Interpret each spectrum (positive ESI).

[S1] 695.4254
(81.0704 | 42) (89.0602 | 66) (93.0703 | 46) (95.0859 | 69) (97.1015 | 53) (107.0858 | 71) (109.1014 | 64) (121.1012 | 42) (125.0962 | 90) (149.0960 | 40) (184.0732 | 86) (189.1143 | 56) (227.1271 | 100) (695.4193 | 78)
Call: Low-mass fragments fit 109.1014 C8H13+, 107.0858 C8H11+, 97.1015 C7H13+, 95.0859 C7H11+, 93.0703 C7H9+, 89.0602 C4H9O2+, 81.0704 C6H9+. Often a marker: 89.0602 (polyethylene glycol unit); isomers are possible. Elutes at 311 s.

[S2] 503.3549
(81.0703 | 1)[C6H9+] (85.1016 | 2)[C6H13+] (89.0601 | 14)[C4H9O2+] (95.0858 | 1)[C7H11+] (97.1015 | 1)[C7H13+] (107.0857 | 1)[C8H11+] (125.0961 | 1) (133.0858 | 9) (177.1120 | 2)[C8H17O4+] (239.1483 | 4)[C10H23O6+] (257.2466 | 1)[C16H33O2+] (407.3359 | 13)[C22H47O6+ (loss of C3H5NaO2)] (408.3393 | 2) (503.3548 | 100)[C25H52NaO8+ (precursor)]
Call: C25H52NaO8+; most likely C25H52O8 as [M+Na]+. No structure assigned. Class: Organooxygen compounds. This ion alone may not settle the call. (p = 0.90). Elutes at 323 s.

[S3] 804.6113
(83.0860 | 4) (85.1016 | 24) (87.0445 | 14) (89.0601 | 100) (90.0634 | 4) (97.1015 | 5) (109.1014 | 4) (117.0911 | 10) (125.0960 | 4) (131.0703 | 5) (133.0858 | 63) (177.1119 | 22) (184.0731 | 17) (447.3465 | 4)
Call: Low-mass fragments fit 117.0911 C6H13O2+, 97.1015 C7H13+, 89.0601 C4H9O2+, 87.0445 C4H7O2+, 85.1016 C6H13+. Often a marker: 89.0601 (polyethylene glycol unit); isomers are possible. Elutes at 338 s.

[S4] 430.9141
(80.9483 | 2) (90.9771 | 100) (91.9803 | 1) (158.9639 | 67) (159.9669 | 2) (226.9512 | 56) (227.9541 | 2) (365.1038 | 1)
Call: Probably not a sample metabolite as such: salt cluster ion, C6H6O12Na7+. (p = 0.84). Elutes at 464 s.

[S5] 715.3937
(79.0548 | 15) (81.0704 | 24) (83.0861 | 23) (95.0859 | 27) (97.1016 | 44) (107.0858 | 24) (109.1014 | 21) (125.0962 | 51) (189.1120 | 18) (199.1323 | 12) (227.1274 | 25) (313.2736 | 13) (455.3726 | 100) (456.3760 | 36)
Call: Low-mass fragments fit 109.1014 C8H13+, 107.0858 C8H11+, 97.1016 C7H13+, 95.0859 C7H11+, 83.0861 C6H11+, 81.0704 C6H9+, 79.0548 C6H7+. Elutes at 324 s.

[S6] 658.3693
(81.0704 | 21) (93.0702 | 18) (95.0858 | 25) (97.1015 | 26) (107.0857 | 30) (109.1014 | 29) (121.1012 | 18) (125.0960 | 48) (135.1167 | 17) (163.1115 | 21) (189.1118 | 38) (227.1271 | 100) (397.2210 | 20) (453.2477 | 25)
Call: Low-mass fragments fit 135.1167 C10H15+, 109.1014 C8H13+, 107.0857 C8H11+, 97.1015 C7H13+, 95.0858 C7H11+, 93.0702 C7H9+, 81.0704 C6H9+. Candidate ion formulas, none certain: C35H52N3O9+ 0.09. Elutes at 306 s.

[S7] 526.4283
(81.0704 | 15)[C6H9+] (85.1016 | 23)[C6H13+] (89.0602 | 100) (95.0859 | 8)[C7H11+] (109.1014 | 7)[C8H13+] (133.0859 | 71) (177.1120 | 21) (191.1063 | 12)[C12H15O2+] (209.1171 | 25)[C12H17O3+] (327.2007 | 16)[C14H31O8+] (446.2625 | 7) (447.2622 | 11) (491.3726 | 11) (509.4043 | 15)[C27H57O8+ (loss of NH3)]
Call: C27H60NO8+; most likely C27H56O8 as [M+NH4]+. No structure assigned. (p = 0.79). Elutes at 359 s.
Candidates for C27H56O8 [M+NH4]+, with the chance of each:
  CCCCCCCCCCCCCOCCOCCOCCOCCOCCOCCOCCO, p=0.17
  CC(C)CCCCCCCCCCOCCOCCOCCOCCOCCOCCOCCO, p=0.05
  other, p=0.78

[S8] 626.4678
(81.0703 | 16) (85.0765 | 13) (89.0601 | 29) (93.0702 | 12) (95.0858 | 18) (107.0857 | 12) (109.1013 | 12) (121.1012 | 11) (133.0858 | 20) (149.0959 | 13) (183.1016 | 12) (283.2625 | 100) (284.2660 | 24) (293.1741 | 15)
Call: Low-mass fragments fit 109.1013 C8H13+, 107.0857 C8H11+, 95.0858 C7H11+, 93.0702 C7H9+, 89.0601 C4H9O2+, 85.0765 C4H9N2+, 81.0703 C6H9+. Often a marker: 89.0601 (polyethylene glycol unit); isomers are possible. Elutes at 350 s.

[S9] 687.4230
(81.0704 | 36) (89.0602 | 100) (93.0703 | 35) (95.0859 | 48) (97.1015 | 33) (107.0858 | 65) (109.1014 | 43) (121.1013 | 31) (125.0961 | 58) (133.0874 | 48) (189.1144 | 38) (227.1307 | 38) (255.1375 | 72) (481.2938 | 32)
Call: Low-mass fragments fit 109.1014 C8H13+, 107.0858 C8H11+, 97.1015 C7H13+, 95.0859 C7H11+, 93.0703 C7H9+, 89.0602 C4H9O2+, 81.0704 C6H9+. Often a marker: 89.0602 (polyethylene glycol unit); isomers are possible. Elutes at 312 s.

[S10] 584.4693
(81.0704 | 7)[C6H9+] (83.0868 | 7) (85.1016 | 19)[C6H13+] (89.0601 | 100)[C4H9O2+] (99.0443 | 7)[C5H7O2+] (111.0806 | 8)[C7H11O+] (133.0859 | 55) (151.0771 | 7) (177.1122 | 18)[C8H17O4+] (293.1746 | 8)[C17H25O4+] (457.3493 | 57) (458.3527 | 60) (459.3552 | 47) (567.4473 | 9)[C30H63O9+ (loss of NH3)]
Call: C30H66NO9+; most likely C30H62O9 as [M+NH4]+. No structure assigned. Class: Organooxygen compounds. This scan alone may not settle the call. (p = 0.92). Elutes at 362 s.
Candidates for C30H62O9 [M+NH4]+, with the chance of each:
  CCCCCCCCCCCCCCOCCOCCOCCOCCOCCOCCOCCOCCO, p=0.42
  other, p=0.58

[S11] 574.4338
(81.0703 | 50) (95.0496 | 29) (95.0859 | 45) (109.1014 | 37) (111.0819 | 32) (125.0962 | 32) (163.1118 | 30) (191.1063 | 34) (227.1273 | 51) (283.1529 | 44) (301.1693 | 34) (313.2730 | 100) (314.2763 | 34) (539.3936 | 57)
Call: Low-mass fragments fit 163.1118 C11H15O+, 109.1014 C8H13+, 95.0859 C7H11+, 95.0496 C6H7O+, 81.0703 C6H9+. Elutes at 351 s.

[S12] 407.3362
(81.0704 | 11)[C6H9+] (83.0861 | 7)[C6H11+] (85.1017 | 22)[C6H13+] (87.0446 | 13)[C4H7O2+] (89.0602 | 100) (95.0859 | 11)[C7H11+] (103.0393 | 11)[C4H7O3+] (109.1015 | 6)[C8H13+] (121.1012 | 6) (133.0859 | 48) (163.0965 | 15)[C7H15O4+] (177.1121 | 10) (209.1015 | 7)[C8H17O6+] (239.1523 | 8)
Call: [M+H]+ of C22H46O6; a weak lead is Laureth-5, CCCCCCCCCCCCOCCOCCOCCOCCOCCO or something close to it. Class: Organooxygen compounds. (p = 0.55). Elutes at 335 s.
Candidates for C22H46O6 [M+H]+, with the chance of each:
  Laureth-5, CCCCCCCCCCCCOCCOCCOCCOCCOCCO, p=0.30
  other, p=0.70

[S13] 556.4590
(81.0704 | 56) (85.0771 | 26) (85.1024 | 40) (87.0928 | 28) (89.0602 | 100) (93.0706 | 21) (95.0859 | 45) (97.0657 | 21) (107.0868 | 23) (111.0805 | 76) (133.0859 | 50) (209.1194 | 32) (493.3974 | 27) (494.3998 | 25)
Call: Low-mass fragments fit 111.0805 C7H11O+, 95.0859 C7H11+, 93.0706 C7H9+, 89.0602 C4H9O2+, 81.0704 C6H9+. Often a marker: 89.0602 (polyethylene glycol unit); isomers are possible. Elutes at 373 s.

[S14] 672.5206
(85.1016 | 19)[C6H13+] (89.0601 | 100)[C4H9O2+] (97.1015 | 14)[C7H13+] (109.1014 | 11)[C8H13+] (117.0912 | 12)[C6H13O2+] (125.0961 | 12) (133.0859 | 59) (177.1119 | 21)[C8H17O4+] (189.1121 | 10)[C9H17O4+] (227.1273 | 19)[C12H19O4+] (399.2360 | 10) (545.4015 | 14) (546.4058 | 18) (547.4070 | 15)
Call: Tentative composition C34H74NO11+. This scan alone may not settle the call. (p = 0.72). Elutes at 367 s.
Candidates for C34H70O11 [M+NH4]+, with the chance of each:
  CCCCCCCCCCCCCCOCCOCCOCCOCCOCCOCCOCCOCCOCCOCCO, p=0.12
  other, p=0.88

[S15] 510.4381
(81.0705 | 20)[C6H9+] (85.0765 | 41) (85.1017 | 20)[C6H13+] (89.0601 | 100) (95.0859 | 30)[C7H11+] (107.0857 | 18)[C8H11+] (109.1014 | 23)[C8H13+] (133.0859 | 54) (133.1010 | 17) (147.1167 | 19)[C11H15+] (175.1481 | 18)[C13H19+] (177.1141 | 17) (203.1793 | 23)[C15H23+] (283.1747 | 19)[C12H27O7+]
Call: C27H60NO7+; most likely C27H56O7 as [M+NH4]+. No structure assigned. This scan alone may not settle the call. (p = 0.73). Elutes at 356 s.
Candidates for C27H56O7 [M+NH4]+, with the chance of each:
  CCCCCCCCCCCCCCCOCCOCCOCCOCCOCCOCCO, p=0.36
  other, p=0.64

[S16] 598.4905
(81.0709 | 6) (85.0772 | 7) (85.1017 | 19)[C6H13+] (87.0445 | 11)[C4H7O2+] (89.0601 | 100) (97.1024 | 8) (111.0814 | 4) (117.0923 | 10) (124.0883 | 9) (126.1026 | 20) (133.0858 | 56) (177.1119 | 24) (371.2296 | 5) (581.4715 | 9)
Call: C31H68NO9+; most likely C31H64O9 as [M+NH4]+. No structure assigned. (p = 0.73). Elutes at 382 s.
Candidates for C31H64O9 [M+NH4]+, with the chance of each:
  CCCCCCCCCCCCCCCOCCOCCOCCOCCOCCOCCOCCOCCO, p=0.43
  other, p=0.57

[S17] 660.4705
(81.0703 | 68)[C6H9+] (83.0861 | 53)[C6H11+] (89.0601 | 65) (95.0858 | 87)[C7H11+] (97.0650 | 43)[C6H9O+] (97.1015 | 63)[C7H13+] (107.0857 | 52)[C8H11+] (109.1026 | 58) (111.0807 | 47)[C7H11O+] (125.0960 | 81) (189.1119 | 60)[C9H17O4+] (227.1272 | 100)[C12H19O4+] (313.2731 | 46)[C19H37O3+] (625.4305 | 45)[C35H61O9+ (loss of H2O + NH3)]
Call: Tentative composition C35H66NO10+. This scan alone may not settle the call. (p = 0.82). Elutes at 350 s.

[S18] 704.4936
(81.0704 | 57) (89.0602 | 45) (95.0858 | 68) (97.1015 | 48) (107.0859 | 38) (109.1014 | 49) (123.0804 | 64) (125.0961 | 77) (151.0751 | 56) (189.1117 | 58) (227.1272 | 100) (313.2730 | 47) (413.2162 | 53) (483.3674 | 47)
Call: Low-mass fragments fit 109.1014 C8H13+, 107.0859 C8H11+, 97.1015 C7H13+, 95.0858 C7H11+, 89.0602 C4H9O2+, 81.0704 C6H9+. Often a marker: 89.0602 (polyethylene glycol unit); isomers are possible. Elutes at 350 s.

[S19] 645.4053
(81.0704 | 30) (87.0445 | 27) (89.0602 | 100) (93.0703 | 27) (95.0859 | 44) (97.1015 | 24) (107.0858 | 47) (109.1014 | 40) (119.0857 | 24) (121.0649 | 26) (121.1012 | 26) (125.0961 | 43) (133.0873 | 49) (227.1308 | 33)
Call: Low-mass fragments fit 121.0649 C8H9O+, 119.0857 C9H11+, 109.1014 C8H13+, 107.0858 C8H11+, 97.1015 C7H13+, 95.0859 C7H11+, 93.0703 C7H9+, 89.0602 C4H9O2+, 87.0445 C4H7O2+, 81.0704 C6H9+. Often a marker: 89.0602 (polyethylene glycol unit); isomers are possible. Elutes at 312 s.

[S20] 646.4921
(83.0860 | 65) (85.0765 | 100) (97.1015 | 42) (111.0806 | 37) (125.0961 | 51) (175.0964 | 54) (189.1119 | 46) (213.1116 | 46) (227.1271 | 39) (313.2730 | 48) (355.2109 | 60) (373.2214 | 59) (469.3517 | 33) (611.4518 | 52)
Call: Low-mass fragments fit 111.0806 C7H11O+, 97.1015 C7H13+, 85.0765 C4H9N2+, 83.0860 C6H11+. Elutes at 358 s.

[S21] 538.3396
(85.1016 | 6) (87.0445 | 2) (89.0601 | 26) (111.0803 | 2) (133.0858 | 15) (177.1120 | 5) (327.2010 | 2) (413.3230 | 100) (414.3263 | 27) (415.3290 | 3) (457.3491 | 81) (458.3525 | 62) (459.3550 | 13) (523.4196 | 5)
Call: Low-mass fragments fit 89.0601 C4H9O2+, 85.1016 C6H13+. Often a marker: 89.0601 (polyethylene glycol unit); isomers are possible. Elutes at 362 s.

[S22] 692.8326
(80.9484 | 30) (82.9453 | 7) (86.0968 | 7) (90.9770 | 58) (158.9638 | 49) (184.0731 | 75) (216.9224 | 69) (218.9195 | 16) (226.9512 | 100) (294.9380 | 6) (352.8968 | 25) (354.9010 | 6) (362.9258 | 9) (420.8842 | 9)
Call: Reads as inorganic or metal-containing ion. (p = 0.80). Elutes at 466 s.

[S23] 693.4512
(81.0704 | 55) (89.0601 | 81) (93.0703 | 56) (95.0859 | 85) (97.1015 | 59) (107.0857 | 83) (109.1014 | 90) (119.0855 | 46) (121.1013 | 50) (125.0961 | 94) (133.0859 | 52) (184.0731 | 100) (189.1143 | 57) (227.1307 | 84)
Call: Low-mass fragments fit 119.0855 C9H11+, 109.1014 C8H13+, 107.0857 C8H11+, 97.1015 C7H13+, 95.0859 C7H11+, 93.0703 C7H9+, 89.0601 C4H9O2+, 81.0704 C6H9+. Often a marker: 89.0601 (polyethylene glycol unit); isomers are possible. Elutes at 313 s.

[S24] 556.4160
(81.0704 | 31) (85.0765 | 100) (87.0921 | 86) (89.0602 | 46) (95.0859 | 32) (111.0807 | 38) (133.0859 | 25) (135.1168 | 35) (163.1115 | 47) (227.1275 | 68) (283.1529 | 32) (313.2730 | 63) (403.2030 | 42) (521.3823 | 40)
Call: Low-mass fragments fit 135.1168 C10H15+, 111.0807 C7H11O+, 95.0859 C7H11+, 89.0602 C4H9O2+, 87.0921 C4H11N2+, 85.0765 C4H9N2+, 81.0704 C6H9+. Often a marker: 89.0602 (polyethylene glycol unit); isomers are possible. Elutes at 357 s.

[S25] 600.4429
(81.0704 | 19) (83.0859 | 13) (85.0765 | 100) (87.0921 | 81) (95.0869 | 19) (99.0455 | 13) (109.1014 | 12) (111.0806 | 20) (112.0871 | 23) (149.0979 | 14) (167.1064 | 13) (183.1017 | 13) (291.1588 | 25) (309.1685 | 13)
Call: C33H62NO8+; most likely C33H58O8 as [M+NH4]+. No structure assigned. Elutes at 360 s.

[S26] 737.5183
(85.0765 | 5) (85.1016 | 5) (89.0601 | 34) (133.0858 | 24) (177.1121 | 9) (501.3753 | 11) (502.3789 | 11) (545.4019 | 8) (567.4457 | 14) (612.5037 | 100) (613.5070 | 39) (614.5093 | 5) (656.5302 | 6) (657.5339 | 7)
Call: Low-mass fragments fit 89.0601 C4H9O2+. Often a marker: 89.0601 (polyethylene glycol unit); isomers are possible. Elutes at 364 s.

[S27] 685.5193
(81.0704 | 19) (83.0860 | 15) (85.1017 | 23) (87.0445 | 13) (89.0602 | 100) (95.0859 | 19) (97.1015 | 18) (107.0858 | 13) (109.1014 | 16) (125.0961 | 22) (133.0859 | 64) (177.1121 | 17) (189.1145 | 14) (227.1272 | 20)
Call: Low-mass fragments fit 109.1014 C8H13+, 107.0858 C8H11+, 97.1015 C7H13+, 95.0859 C7H11+, 89.0602 C4H9O2+, 87.0445 C4H7O2+, 85.1017 C6H13+, 83.0860 C6H11+, 81.0704 C6H9+. Often a marker: 89.0602 (polyethylene glycol unit); isomers are possible. Elutes at 338 s.

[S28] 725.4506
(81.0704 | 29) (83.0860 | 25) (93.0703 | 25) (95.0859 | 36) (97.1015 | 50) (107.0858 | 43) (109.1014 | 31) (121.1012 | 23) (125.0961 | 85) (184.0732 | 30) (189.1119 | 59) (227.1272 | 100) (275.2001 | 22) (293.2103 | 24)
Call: Low-mass fragments fit 109.1014 C8H13+, 107.0858 C8H11+, 97.1015 C7H13+, 95.0859 C7H11+, 93.0703 C7H9+, 83.0860 C6H11+, 81.0704 C6H9+. Elutes at 309 s.

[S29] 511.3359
(81.0704 | 11)[C6H9+] (93.0703 | 9)[C7H9+] (95.0859 | 17)[C7H11+] (99.0444 | 10)[C5H7O2+] (107.0858 | 14)[C8H11+] (109.0650 | 7)[C7H9O+] (109.1014 | 18)[C8H13+] (119.0856 | 8)[C9H11+] (121.1013 | 7) (123.0805 | 8) (125.0961 | 16) (127.1118 | 10)[C8H15O+] (133.1012 | 7) (511.3395 | 100)[C30H48NaO5+ (precursor)]
Call: Tentative composition C30H48NaO5+. (p = 0.62). Elutes at 308 s.

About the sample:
Source given for the study: drinking fountain
MS platform: Q Exactive
Preparation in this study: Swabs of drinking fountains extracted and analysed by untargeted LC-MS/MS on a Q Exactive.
Material: drinking fountain swab
Setting: public drinking fountain
Project: Wide MS Course Human Habitat Group 5
MassIVE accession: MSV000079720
